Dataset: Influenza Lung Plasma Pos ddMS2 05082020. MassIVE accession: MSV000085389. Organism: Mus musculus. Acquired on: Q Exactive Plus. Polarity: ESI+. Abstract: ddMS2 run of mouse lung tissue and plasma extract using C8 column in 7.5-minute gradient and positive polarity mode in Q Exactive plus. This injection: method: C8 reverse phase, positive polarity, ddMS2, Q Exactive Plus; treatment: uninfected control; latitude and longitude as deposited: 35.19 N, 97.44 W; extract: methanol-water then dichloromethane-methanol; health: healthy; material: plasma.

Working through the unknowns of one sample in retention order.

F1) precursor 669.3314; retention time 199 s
strong (>30%): 83.0498 [C5H7O+] 181.0264 [C5H10O5P+] 189.0316 [C7H10O4P+] 613.2695 669.3326 [C34H55O9P2+ (precursor)]
medium (5-30%): 55.0551 [C4H7+] 57.0708 [C4H9+] 98.9848 [H4O4P+] 129.0703 [C10H9+] 147.0808 [C10H11O+] 147.1171 [C11H15+] 175.0159 [C6H8O4P+] 227.0472 [C10H12O4P+] 241.0629 [C11H14O4P+] 245.0941 283.1099 [C14H20O4P+] 313.1203 369.1831 [C19H30O5P+] 557.2073 [C26H39O9P2+]
weak (<5%): 91.0549 [C7H7+] 128.0624
-> Likely formula C34H54O9P2 ([M+H]+, ion C34H55O9P2+).
Structure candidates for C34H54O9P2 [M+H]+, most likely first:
COP(=O)(OCC1(CO)COP(=O)(Oc2ccc(C(C)(C)C)cc2C(C)(C)C)OC1)Oc1ccc(C(C)(C)C)cc1C(C)(C)C (in silico) 0.19
none of these 0.81

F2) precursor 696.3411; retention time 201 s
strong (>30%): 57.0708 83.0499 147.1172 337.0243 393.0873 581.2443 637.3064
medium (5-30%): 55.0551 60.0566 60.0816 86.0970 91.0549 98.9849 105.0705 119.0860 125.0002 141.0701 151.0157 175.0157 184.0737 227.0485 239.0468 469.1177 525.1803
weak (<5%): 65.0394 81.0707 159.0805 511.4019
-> Low-mass fragments fit 147.1172 C11H15+, 141.0701 C11H9+, 119.0860 C9H11+, 105.0705 C8H9+, 91.0549 C7H7+, 86.0970 C5H12N+, 83.0499 C5H7O+, 60.0816 C3H10N+, 57.0708 C4H9+, 55.0551 C4H7+.

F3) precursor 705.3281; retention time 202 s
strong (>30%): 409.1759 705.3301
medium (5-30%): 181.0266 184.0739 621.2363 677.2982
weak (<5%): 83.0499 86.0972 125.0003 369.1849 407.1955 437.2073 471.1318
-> Low-mass fragments fit 86.0972 C5H12N+, 83.0499 C5H7O+.

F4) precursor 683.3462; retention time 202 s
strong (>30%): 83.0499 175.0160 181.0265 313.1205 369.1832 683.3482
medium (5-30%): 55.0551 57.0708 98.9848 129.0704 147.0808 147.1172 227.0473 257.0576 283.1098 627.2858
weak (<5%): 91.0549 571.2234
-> Losses from the precursor: C4H8 to 627.2858. Low-mass fragments fit 147.1172 C11H15+, 129.0704 C10H9+, 83.0499 C5H7O+, 57.0708 C4H9+, 55.0551 C4H7+. Ranked ion formulas (unconfirmed): C29H56NaO16+ 0.10.

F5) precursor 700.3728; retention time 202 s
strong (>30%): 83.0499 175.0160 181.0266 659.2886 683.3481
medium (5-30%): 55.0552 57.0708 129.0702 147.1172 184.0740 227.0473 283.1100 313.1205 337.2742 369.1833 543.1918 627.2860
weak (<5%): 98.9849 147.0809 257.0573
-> Low-mass fragments fit 147.1172 C11H15+, 129.0702 C10H9+, 83.0499 C5H7O+, 57.0708 C4H9+, 55.0552 C4H7+.

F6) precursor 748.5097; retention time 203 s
strong (>30%): 184.0739 [C5H15NO4P+]
medium (5-30%): 60.0817 [C3H10N+] 86.0971 [C5H12N+] 125.0003 [C2H6O4P+] 385.2745
-> Tentative composition C39H75NO10P+.

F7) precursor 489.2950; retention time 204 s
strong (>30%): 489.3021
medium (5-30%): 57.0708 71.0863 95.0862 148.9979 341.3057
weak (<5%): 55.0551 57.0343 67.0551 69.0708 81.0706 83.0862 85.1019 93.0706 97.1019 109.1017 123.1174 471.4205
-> Ranked ion formulas (unconfirmed): C23H47NaO7P+ 0.53. Top candidate: [M+Na]+ of C23H47O7P. Under C23H47NaO7P+: peaks explained: 341.3057 C21H41O3+, 148.9979 C2H7NaO4P+, 123.1174 C9H15+, 109.1017 C8H13+, 97.1019 C7H13+, 95.0862 C7H11+, 93.0706 C7H9+, 85.1019 C6H13+, 83.0862 C6H11+, 81.0706 C6H9+, 71.0863 C5H11+, 69.0708 C5H9+, 67.0551 C5H7+, 57.0708 C4H9+, 57.0343 C3H5O+, 55.0551 C4H7+.

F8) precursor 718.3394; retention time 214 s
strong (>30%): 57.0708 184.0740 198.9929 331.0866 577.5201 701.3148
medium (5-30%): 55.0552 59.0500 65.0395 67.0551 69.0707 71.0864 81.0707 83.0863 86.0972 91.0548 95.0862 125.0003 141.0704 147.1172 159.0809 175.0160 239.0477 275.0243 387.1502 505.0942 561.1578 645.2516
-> Losses from the precursor: NH3 to 701.3148. Low-mass fragments fit 147.1172 C11H15+, 141.0704 C11H9+, 95.0862 C7H11+, 91.0548 C7H7+, 86.0972 C5H12N+, 83.0863 C6H11+, 81.0707 C6H9+, 71.0864 C5H11+, 69.0707 C5H9+, 67.0551 C5H7+, 65.0395 C5H5+, 59.0500 C3H7O+, 57.0708 C4H9+, 55.0552 C4H7+.

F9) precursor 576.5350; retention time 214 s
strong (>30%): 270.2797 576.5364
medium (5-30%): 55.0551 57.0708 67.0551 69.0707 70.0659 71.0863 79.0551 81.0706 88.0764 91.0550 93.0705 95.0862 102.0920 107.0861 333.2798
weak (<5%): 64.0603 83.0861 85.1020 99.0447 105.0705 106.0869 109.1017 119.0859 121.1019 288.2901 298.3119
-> Ranked ion formulas (unconfirmed): C37H70NO3+ 0.87. Under C37H70NO3+: assigned ions: 333.2798 C22H37O2+, 298.3119 C19H40NO+, 270.2797 C17H36NO+, 121.1019 C9H13+, 119.0859 C9H11+, 109.1017 C8H13+, 107.0861 C8H11+, 106.0869 C4H12NO2+, 105.0705 C8H9+, 102.0920 C5H12NO+, 99.0447 C5H7O2+, 95.0862 C7H11+, 93.0705 C7H9+, 91.0550 C7H7+, 88.0764 C4H10NO+, 85.1020 C6H13+, 83.0861 C6H11+, 81.0706 C6H9+, 79.0551 C6H7+, 71.0863 C5H11+, 70.0659 C4H8N+, 69.0707 C5H9+, 67.0551 C5H7+, 57.0708 C4H9+, 55.0551 C4H7+.

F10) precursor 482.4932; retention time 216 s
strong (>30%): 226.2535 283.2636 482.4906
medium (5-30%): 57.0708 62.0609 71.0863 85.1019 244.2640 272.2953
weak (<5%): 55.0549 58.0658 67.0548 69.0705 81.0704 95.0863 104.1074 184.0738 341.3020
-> Ranked ion formulas (unconfirmed): C31H64NO2+ 0.88. Top candidate: [M+H]+ of C31H63NO2. Under C31H64NO2+: peaks explained: 283.2636 C18H35O2+, 272.2953 C17H38NO+, 244.2640 C15H34NO+, 226.2535 C15H32N+, 104.1074 C5H14NO+, 95.0863 C7H11+, 85.1019 C6H13+, 81.0704 C6H9+, 71.0863 C5H11+, 69.0705 C5H9+, 67.0548 C5H7+, 62.0609 C2H8NO+, 58.0658 C3H8N+, 57.0708 C4H9+, 55.0549 C4H7+.

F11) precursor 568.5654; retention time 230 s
strong (>30%): 568.5677 [C36H74NO3+ (precursor)]
medium (5-30%): 57.0708 [C4H9+] 70.0662 [C4H8N+] 71.0865 [C5H11+] 88.0764 [C4H10NO+] 102.0920 [C5H12NO+] 255.2322 [C16H31O2+] 283.2637 [C18H35O2+] 297.2791 298.3110 [C19H40NO+] 312.3275 [C20H42NO+] 340.3589 [C22H46NO+]
weak (<5%): 53.9075 67.0552 [C5H7+] 71.0741 85.1020 [C6H13+] 95.0862 [C7H11+] 135.0897 184.0735 270.2796 [C17H36NO+] 286.0094 325.3116 [C21H41O2+] 330.3386 [C20H44NO2+] 437.9708 456.9412 512.7429 536.1702
-> Tentative composition C36H74NO3+.

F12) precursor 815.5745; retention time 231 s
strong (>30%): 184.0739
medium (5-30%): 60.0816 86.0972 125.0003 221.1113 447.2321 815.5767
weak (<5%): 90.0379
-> Low-mass fragments fit 86.0972 C5H12N+, 60.0816 C3H10N+.

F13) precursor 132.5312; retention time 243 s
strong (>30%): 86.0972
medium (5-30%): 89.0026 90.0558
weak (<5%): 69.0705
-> Not annotated.

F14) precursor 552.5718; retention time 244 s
strong (>30%): 296.3316 [C20H42N+] 552.5740 [C36H74NO2+ (precursor)]
medium (5-30%): 57.0709 [C4H9+] 58.0660 [C3H8N+] 71.0863 [C5H11+] 85.1022 [C6H13+] 268.3016 [C18H38N+] 283.2642 [C18H35O2+] 291.1980 314.3417 374.6745 458.9582 469.1484 490.3122 515.5681 535.8206
weak (<5%): 69.0710 [C5H9+] 125.8947 140.1680 323.6518
-> Tentative composition C36H74NO2+.

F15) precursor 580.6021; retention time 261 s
strong (>30%): 296.3317 [C20H42N+] 311.2953 [C20H39O2+] 580.6052 [C38H78NO2+ (precursor)]
medium (5-30%): 57.0708 [C4H9+] 58.0661 [C3H8N+] 64.0877 71.0865 [C5H11+] 220.9450 314.3427 [C20H44NO+] 346.9067 362.7219 409.4870 410.1330
weak (<5%): 105.9673 134.0855 302.2886 305.3780
-> Likely formula C38H77NO2 ([M+H]+, ion C38H78NO2+). Likely class: Fatty Acyls.

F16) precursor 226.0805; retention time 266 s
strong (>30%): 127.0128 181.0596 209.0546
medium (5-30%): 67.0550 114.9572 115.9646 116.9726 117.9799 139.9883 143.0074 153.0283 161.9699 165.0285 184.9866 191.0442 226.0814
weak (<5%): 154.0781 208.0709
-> Losses from the precursor: NH3 to 209.0546, CH3NO to 181.0596. Ranked ion formulas (unconfirmed): C7H13N3NaO4+ 0.44.

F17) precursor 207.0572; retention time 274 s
strong (>30%): 125.0158 [C7H6Cl+] 179.0624 [C11H12Cl+] 207.0578 [C12H12ClO+ (precursor)]
medium (5-30%): 67.0552 [C5H7+] 73.0656 [C4H9O+] 83.0610 91.0549 [C7H7+] 95.0499 [C6H7O+] 95.0610 115.9648 124.0872 137.0826 138.9953 [C7H4ClO+] 141.0106 [C7H6ClO+] 148.0872 151.0312 [C9H8Cl+] 153.0705 [C12H9+] 163.0314 [C10H8Cl+] 165.0106 [C9H6ClO+] 165.1139 166.0979 179.0934
weak (<5%): 133.9754 189.0472 [C12H10Cl+]
-> Tentative composition C12H12ClO+.
Structure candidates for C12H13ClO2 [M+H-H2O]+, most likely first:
2-(2-chlorophenyl)-2-hydroxycyclohexan-1-one, O=C1CCCCC1(O)c1ccccc1Cl 0.31
(2-chlorophenyl)-(1-hydroxycyclopentyl)methanone, O=C(c1ccccc1Cl)C1(O)CCCC1 0.11
none of these 0.58

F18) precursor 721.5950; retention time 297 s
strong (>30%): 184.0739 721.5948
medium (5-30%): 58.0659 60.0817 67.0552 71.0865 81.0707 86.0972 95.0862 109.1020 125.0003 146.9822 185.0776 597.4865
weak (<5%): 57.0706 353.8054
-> Tentative composition C40H83NO7P+. Likely class: Glycerophospholipids. What was isolated is the M+1 isotope of that ion.

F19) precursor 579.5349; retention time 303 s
strong (>30%): 57.0708 [C4H9+] 579.5358 [C37H71O4+ (precursor)]
medium (5-30%): 55.0551 [C4H7+] 67.0551 [C5H7+] 69.0707 [C5H9+] 71.0864 [C5H11+] 81.0706 [C6H9+] 83.0862 [C6H11+] 85.1019 [C6H13+] 95.0863 [C7H11+] 97.1020 [C7H13+] 109.1018 [C8H13+] 123.1175 [C9H15+] 239.2379 [C16H31O+]
weak (<5%): 111.1172 [C8H15+] 137.1328 [C10H17+] 267.2692 [C18H35O+]
-> Likely formula C37H72O5 ([M+H-H2O]+, ion C37H71O4+). Likely class: Glycerolipids.
